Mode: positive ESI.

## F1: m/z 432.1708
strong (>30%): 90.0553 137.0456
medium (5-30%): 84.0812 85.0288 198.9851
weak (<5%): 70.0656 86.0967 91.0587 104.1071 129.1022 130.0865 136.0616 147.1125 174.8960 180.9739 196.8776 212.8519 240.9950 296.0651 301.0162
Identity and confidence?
Fragments with one fitting formula: 90.0553 C3H8NO2+, 85.0288 C4H5O2+, 84.0812 C5H10N+. Eluted at 0.4 min.

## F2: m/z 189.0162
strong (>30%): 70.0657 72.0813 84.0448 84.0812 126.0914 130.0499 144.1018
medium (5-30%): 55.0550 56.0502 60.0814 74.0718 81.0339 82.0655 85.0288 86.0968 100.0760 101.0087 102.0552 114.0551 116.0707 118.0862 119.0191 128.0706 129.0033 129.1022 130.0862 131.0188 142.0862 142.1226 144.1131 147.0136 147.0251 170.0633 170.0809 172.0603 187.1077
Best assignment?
Fragments with one fitting formula: 85.0288 C4H5O2+, 84.0448 C4H6NO+, 81.0339 C5H5O+, 56.0502 C3H6N+. Often a marker: 84.0448 (glutamate or glutamine fragment); isomers are possible. Eluted at 0.4 min.

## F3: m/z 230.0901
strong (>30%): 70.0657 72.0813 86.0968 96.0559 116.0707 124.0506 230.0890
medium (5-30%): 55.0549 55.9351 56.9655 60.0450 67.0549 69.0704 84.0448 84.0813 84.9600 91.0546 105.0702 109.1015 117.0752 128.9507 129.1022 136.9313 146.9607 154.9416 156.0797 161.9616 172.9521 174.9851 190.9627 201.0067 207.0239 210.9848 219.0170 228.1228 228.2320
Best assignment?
Fragments with one fitting formula: 124.0506 C5H6N3O+, 109.1015 C8H13+, 105.0702 C8H9+, 91.0546 C7H7+, 84.0813 C5H10N+, 84.0448 C4H6NO+, 72.0813 C4H10N+, 70.0657 C4H8N+, 69.0704 C5H9+, 67.0549 C5H7+, 60.0450 C2H6NO+, 55.0549 C4H7+. Often a marker: 91.0546 (benzyl or tropylium), 70.0657 (proline immonium); isomers are possible. Eluted at 1.8 min.

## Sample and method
Organism: Mus musculus
Instrument: Q Exactive Plus
Study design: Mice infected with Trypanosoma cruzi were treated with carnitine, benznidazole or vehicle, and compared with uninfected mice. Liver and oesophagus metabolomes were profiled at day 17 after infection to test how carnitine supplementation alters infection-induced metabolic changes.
Strain: C3H/HeJ
Treatment: infected, benznidazole
Health: acute Chagas disease
Material: liver
Time: 17 days after infection
Method: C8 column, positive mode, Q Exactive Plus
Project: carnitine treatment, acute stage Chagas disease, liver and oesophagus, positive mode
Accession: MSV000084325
